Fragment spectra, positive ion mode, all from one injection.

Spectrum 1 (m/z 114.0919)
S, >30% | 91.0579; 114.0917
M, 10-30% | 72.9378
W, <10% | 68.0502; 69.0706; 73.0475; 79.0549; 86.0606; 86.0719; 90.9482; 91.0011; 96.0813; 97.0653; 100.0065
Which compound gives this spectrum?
Losses from the precursor: H2O to 96.0813, H2O + NH3 to 79.0549, CH3NO to 69.0706, C2H6O to 68.0502. C6H12NO+; most likely C6H11NO as [M+H]+. No structure assigned. tR 127 s.

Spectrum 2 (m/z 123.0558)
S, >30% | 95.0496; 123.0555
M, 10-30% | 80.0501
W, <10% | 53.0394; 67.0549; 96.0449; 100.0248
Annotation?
Losses from the precursor: HCN to 96.0449, HNCO to 80.0501. Composition C6H7N2O+; not identified further. tR 128 s.

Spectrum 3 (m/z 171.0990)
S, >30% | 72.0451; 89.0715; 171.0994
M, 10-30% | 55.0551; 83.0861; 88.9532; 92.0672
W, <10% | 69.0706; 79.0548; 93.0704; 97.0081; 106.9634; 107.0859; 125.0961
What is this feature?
Composition C7H16NaO3+; not identified further. This ion alone may not settle the call. tR 131 s.

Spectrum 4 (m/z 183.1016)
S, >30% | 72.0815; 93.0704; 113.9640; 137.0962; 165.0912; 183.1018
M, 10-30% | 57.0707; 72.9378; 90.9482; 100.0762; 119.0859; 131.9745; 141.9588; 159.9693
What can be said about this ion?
Losses from the precursor: H2O to 165.0912, CH2O2 to 137.0962, CH2O2 + H2O to 119.0859. C10H15O3+; most likely C10H14O3 as [M+H]+. No structure assigned. Some main peaks are unassigned, so the spectrum may be mixed. tR 131 s.

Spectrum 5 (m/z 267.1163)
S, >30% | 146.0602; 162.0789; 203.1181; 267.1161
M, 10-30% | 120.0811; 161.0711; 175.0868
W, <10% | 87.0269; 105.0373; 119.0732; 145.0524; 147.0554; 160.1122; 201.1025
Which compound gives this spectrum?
Tentative composition C13H19N2O2S+. This scan alone may not settle the call. Estimated probability 0.59. tR 131 s.

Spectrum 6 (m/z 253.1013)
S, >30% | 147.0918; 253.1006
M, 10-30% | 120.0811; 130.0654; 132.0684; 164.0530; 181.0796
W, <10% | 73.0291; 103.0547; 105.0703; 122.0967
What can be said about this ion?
C12H17N2O2S+; most likely C12H16N2O2S as [M+H]+. No structure assigned. Estimated probability 0.89. tR 133 s.
Chance of each structure for C12H16N2O2S [M+H]+: Cc1cccc(C)c1N=C(N)SCCC(=O)O (in silico) 0.17; not listed 0.83

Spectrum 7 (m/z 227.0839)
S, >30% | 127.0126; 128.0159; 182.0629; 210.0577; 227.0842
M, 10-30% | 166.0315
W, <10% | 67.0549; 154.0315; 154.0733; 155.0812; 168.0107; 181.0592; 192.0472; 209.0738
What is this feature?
Likely iron adduct ion: FeC9H19N2O+. Estimated probability 0.84. tR 133 s.

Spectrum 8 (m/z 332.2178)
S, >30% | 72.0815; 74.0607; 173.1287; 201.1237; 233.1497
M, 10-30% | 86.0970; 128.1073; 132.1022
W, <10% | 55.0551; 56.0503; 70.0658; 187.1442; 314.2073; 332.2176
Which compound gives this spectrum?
C15H30N3O5+; most likely C15H29N3O5 as [M+H]+. No structure assigned. Estimated probability 0.97. tR 134 s.
Chance of each structure for C15H29N3O5 [M+H]+: Leu-Thr-Val, CC(C)CC(N)C(=O)NC(C(=O)NC(C(=O)O)C(C)C)C(C)O 0.07; Val-Thr-Leu, CC(C)CC(NC(=O)C(NC(=O)C(N)C(C)C)C(C)O)C(=O)O 0.07; not listed 0.86

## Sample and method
Organism or sample type: Mus musculus
MS platform: Q Exactive Plus
Study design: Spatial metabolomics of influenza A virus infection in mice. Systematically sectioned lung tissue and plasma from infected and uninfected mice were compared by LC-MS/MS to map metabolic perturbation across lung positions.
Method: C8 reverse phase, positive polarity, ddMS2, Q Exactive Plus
Treatment: influenza A virus infection
Extract: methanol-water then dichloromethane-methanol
Material: lung tissue
Latitude and longitude as deposited: 35.19 N, 97.44 W
Health: influenza
Dataset: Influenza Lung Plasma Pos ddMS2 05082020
